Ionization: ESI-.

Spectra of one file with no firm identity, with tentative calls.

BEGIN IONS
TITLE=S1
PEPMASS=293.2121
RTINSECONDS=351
74.025 48
183.103 272 C10H15O3-
235.170 85 C15H23O2-
275.202 205 C18H27O2-
293.213 999 C18H29O3- precursor
END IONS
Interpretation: Tentatively the lipid FA 18:3;O (C18H30O3, [M-H]-).

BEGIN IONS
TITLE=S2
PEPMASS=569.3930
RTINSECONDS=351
73.041 30 C2H5N2O-
88.040 145 C3H6NO2-
112.986 94
115.051 114 C4H7N2O2-
129.067 28 C5H9N2O2-
201.124 24 C9H17N2O3-
256.203 29 C13H26N3O2-
399.225 65 C18H31N4O6-
569.392 999 C29H53N4O7- precursor
END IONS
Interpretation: Ion formula probably C29H53N4O7-.

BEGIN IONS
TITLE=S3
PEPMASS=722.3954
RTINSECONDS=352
68.996 965 CH2NaO2-
96.960 108
112.986 999 C2H2NaO4-
265.148 80
END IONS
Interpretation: Ion formula probably C33H57N5NaO11-. This ion alone may not settle the call.

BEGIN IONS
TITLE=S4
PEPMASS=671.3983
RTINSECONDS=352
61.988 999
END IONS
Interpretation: No confident formula. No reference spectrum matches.

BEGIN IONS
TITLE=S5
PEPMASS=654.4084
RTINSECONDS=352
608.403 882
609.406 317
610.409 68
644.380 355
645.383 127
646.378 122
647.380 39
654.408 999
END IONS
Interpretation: Composition C32H56N5O9-; not identified further. A better scan would help confirm this.

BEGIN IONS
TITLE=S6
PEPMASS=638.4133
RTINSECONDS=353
608.403 999 C31H54N5O7-
609.406 358
610.409 77
END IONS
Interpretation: Likely formula C32H57N5O8 ([M-H]-, ion C32H56N5O8-). A better scan would help confirm this.

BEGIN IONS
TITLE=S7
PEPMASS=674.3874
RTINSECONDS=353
341.220 79 C16H29N4O4-
396.226 67 C18H30N5O5-
608.404 448 C31H54N5O7-
620.403 58 C32H54N5O7-
638.414 170 C32H56N5O8-
674.394 999 C32H57ClN5O8- precursor
END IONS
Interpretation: Likely formula C32H57N5O8 ([M+Cl]-, ion C32H57ClN5O8-). This ion alone may not settle the call.

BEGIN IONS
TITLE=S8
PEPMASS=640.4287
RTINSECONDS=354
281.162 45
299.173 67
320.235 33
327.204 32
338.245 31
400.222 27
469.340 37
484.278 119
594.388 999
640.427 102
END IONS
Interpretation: Precursor loses C2H6O to 594.388. No confident formula. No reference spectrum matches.

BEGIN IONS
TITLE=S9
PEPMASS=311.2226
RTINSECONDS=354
213.150 471 C12H21O3-
269.212 582 C16H29O3-
311.222 999 C18H31O4- precursor
END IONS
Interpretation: Likely formula C18H32O4 ([M-H]-, ion C18H31O4-).

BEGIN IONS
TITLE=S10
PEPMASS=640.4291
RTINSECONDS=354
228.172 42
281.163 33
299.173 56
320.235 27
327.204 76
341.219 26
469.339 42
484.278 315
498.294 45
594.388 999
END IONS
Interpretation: Precursor loses C2H6O to 594.388. No confident formula. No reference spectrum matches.

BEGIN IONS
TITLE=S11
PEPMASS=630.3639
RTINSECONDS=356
88.040 87 C3H6NO2-
281.162 71 C13H21N4O3-
299.173 159 C13H23N4O4-
320.235 54 C18H30N3O2-
382.210 55
469.340 94 C24H45N4O5-
594.388 999 C30H52N5O7-
630.364 962 C30H53ClN5O7- precursor
END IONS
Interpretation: Likely formula C30H53N5O7 ([M+Cl]-, ion C30H53ClN5O7-).
Ranked candidates for C30H53N5O7 [M+Cl]-: emericellamide C, CCCCCCCC1OC(=O)C(C)NC(=O)C(C)NC(=O)C(CC(C)C)NC(=O)C(C(C)C)NC(=O)CNC(=O)C1C (10%) | emericellamide D, CCCCCCC(C)C1CC(=O)NCC(=O)NC(C(C)C)C(=O)NC(CC(C)C)C(=O)NC(C)C(=O)NC(C)C(=O)O1 (6%) | other (84%)

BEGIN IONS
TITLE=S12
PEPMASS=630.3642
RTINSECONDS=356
88.040 82 C3H6NO2-
144.078 45 C5H10N3O2-
281.162 76 C13H21N4O3-
299.173 150 C13H23N4O4-
320.235 57 C18H30N3O2-
382.210 51 C17H28N5O5-
469.340 88 C24H45N4O5-
594.388 974 C30H52N5O7-
630.365 999 C30H53ClN5O7- precursor
END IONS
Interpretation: Likely formula C30H53N5O7 ([M+Cl]-, ion C30H53ClN5O7-).
Ranked candidates for C30H53N5O7 [M+Cl]-: emericellamide C, CCCCCCCC1OC(=O)C(C)NC(=O)C(C)NC(=O)C(CC(C)C)NC(=O)C(C(C)C)NC(=O)CNC(=O)C1C (10%) | emericellamide D, CCCCCCC(C)C1CC(=O)NCC(=O)NC(C(C)C)C(=O)NC(CC(C)C)C(=O)NC(C)C(=O)NC(C)C(=O)O1 (6%) | other (84%)

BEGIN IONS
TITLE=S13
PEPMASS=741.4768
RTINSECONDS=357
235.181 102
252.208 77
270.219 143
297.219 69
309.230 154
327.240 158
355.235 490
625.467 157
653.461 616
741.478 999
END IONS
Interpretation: No confident formula. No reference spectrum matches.

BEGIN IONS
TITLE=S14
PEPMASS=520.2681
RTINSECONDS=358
78.959 129 O3P-
152.996 999 C3H6O5P-
433.236 391 C21H38O7P-
520.268 635 C24H43NO9P- precursor
END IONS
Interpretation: Tentatively the lipid LPS 18:2 (C24H44NO9P, [M-H]-).

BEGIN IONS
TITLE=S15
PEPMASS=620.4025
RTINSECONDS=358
88.040 148 C3H6NO2-
115.088 86 C5H11N2O-
129.067 77 C5H9N2O2-
193.135 137 C11H17N2O-
210.161 242 C11H20N3O-
228.172 190 C11H22N3O2-
267.183 80 C13H23N4O2-
341.220 999 C16H29N4O4-
495.355 135 C26H47N4O5-
620.406 244 C32H54N5O7- precursor
END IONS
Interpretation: Likely formula C32H55N5O7 ([M-H]-, ion C32H54N5O7-). Class: Peptidomimetics.
